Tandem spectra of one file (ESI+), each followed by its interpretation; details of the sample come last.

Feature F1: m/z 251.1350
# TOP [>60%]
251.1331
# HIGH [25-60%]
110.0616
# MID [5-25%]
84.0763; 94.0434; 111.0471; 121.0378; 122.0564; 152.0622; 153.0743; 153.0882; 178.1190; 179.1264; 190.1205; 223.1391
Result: Mass differences fit CO to 223.1391. No formula scored well. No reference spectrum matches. Observed at 9.2 min.

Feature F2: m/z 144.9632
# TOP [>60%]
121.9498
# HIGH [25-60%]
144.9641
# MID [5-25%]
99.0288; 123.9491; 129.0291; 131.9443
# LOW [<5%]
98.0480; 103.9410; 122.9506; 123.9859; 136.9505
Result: Reads as inorganic or metal-containing ion. Observed at 8.3 min.

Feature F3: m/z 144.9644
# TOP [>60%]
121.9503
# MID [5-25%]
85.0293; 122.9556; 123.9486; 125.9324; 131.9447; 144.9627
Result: Reads as inorganic or metal-containing ion. Observed at 8.3 min.

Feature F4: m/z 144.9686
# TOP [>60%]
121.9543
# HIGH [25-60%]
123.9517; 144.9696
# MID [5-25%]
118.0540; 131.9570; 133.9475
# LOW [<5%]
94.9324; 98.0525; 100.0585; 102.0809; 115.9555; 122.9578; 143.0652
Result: Reads as inorganic or metal-containing ion. Observed at 8.8 min.

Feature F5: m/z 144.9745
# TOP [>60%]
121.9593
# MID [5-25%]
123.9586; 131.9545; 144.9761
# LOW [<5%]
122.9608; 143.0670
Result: Reads as inorganic or metal-containing ion. Observed at 9.4 min.

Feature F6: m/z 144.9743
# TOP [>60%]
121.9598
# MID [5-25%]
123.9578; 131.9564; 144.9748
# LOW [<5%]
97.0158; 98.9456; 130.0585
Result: Reads as inorganic or metal-containing ion. Observed at 9.4 min.

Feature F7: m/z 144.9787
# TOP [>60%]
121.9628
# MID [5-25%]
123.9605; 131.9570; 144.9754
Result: Reads as inorganic or metal-containing ion. A better scan would help confirm this. Observed at 9.8 min.

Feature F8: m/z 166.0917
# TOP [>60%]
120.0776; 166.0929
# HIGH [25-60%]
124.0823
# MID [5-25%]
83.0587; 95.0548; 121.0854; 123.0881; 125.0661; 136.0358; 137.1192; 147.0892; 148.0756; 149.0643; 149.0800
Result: No formula scored well. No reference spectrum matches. Observed at 9.8 min.

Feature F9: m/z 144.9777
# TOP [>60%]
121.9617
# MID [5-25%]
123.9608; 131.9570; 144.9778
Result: Reads as inorganic or metal-containing ion. Observed at 9.7 min.

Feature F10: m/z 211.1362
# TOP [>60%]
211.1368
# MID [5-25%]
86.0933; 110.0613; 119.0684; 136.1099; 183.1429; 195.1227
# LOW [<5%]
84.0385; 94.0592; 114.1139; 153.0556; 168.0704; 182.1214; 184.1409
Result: No formula scored well. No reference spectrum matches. Observed at 9.5 min.

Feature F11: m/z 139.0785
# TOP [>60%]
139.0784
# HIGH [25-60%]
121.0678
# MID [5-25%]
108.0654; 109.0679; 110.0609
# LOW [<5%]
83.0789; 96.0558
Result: Mass differences fit H2O to 121.0678, CH2O to 109.0679. No formula scored well. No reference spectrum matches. Observed at 9.3 min.

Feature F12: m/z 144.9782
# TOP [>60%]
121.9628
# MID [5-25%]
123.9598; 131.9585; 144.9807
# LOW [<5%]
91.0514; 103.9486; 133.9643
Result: Reads as inorganic or metal-containing ion. A better scan would help confirm this. Observed at 9.7 min.

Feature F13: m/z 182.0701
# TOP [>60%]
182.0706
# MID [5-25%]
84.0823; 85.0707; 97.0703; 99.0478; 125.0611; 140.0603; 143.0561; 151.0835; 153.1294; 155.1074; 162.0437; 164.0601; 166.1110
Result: Mass differences fit H2O to 164.0601, C2H2O to 140.0603. By mass alone: 125.0611 C7H9O2+. No formula scored well. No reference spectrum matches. Observed at 9.2 min.

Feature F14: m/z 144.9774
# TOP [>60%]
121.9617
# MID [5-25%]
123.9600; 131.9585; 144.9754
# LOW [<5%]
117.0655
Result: Reads as inorganic or metal-containing ion. Observed at 9.7 min.

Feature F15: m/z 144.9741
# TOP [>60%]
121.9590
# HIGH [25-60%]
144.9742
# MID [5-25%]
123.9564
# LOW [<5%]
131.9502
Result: Reads as inorganic or metal-containing ion. Observed at 9.4 min.

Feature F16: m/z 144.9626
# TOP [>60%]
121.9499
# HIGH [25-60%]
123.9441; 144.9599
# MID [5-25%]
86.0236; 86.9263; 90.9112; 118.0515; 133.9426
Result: Reads as inorganic or metal-containing ion. Observed at 8.3 min.

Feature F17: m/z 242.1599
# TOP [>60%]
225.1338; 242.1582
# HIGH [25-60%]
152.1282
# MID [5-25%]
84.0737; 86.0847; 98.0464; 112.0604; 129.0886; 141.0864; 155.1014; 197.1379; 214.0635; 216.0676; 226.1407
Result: Mass differences fit NH3 to 225.1338, CH3NO to 197.1379. No formula scored well. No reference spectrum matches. Observed at 8.5 min.

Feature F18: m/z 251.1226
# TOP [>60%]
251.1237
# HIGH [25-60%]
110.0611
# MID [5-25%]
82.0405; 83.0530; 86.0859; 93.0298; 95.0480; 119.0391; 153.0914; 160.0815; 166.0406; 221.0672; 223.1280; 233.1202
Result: Mass differences fit CO to 223.1280. By mass alone: 110.0611 C6H8NO+. No formula scored well. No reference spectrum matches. Observed at 8.5 min.

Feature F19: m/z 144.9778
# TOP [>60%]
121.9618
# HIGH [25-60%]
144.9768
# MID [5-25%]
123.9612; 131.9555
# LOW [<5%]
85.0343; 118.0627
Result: Reads as inorganic or metal-containing ion. A better scan would help confirm this. Observed at 9.7 min.

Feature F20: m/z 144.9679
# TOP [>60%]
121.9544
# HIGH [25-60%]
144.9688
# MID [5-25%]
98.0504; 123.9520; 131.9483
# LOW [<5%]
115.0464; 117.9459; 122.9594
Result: Reads as inorganic or metal-containing ion. Observed at 8.8 min.

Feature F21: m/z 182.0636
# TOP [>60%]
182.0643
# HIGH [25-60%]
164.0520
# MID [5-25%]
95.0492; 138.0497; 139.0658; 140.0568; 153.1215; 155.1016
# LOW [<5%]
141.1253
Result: Mass differences fit H2O to 164.0520. Ion formula probably C9H12NOS+. Observed at 8.8 min.

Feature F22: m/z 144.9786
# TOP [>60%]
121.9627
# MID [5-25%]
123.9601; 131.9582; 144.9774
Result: Reads as inorganic or metal-containing ion. Observed at 9.8 min.

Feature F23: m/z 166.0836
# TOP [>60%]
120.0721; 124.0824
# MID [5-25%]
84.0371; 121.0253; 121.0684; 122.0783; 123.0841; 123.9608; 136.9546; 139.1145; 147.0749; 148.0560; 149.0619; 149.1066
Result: Mass differences fit C2H7N to 121.0253. No formula scored well. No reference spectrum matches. Observed at 9.4 min.

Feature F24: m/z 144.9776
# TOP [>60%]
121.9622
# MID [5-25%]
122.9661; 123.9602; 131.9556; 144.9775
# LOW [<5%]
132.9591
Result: Reads as inorganic or metal-containing ion. Observed at 9.7 min.

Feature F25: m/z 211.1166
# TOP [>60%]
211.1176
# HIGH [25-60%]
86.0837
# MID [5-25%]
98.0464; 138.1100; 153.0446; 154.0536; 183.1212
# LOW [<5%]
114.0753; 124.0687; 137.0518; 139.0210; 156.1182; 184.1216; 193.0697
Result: Mass differences fit CO to 183.1212. No formula scored well. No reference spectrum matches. Observed at 8.2 min.

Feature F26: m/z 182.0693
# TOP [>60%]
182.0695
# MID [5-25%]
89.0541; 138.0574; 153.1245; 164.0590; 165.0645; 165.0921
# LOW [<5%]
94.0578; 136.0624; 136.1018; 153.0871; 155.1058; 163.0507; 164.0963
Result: Mass differences fit H2O to 164.0590, CH2O2 to 136.0624. No formula scored well. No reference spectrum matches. Observed at 9.1 min.

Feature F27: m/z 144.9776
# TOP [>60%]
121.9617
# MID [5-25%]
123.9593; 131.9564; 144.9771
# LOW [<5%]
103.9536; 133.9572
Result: Reads as inorganic or metal-containing ion. Observed at 9.7 min.

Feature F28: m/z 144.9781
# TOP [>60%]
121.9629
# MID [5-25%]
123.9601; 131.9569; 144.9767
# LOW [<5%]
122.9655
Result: Reads as inorganic or metal-containing ion. A better scan would help confirm this. Observed at 9.7 min.

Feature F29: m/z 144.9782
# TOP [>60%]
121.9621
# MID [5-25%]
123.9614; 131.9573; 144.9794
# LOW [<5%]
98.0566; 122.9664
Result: Reads as inorganic or metal-containing ion. Observed at 9.8 min.

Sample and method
Organism: Escherichia coli
MS platform: maXis 4G
Material: culture supernatant
Medium: tryptic soy broth
Extract: solid-phase extraction, methanol eluate
Title: AMG Bloom Attack
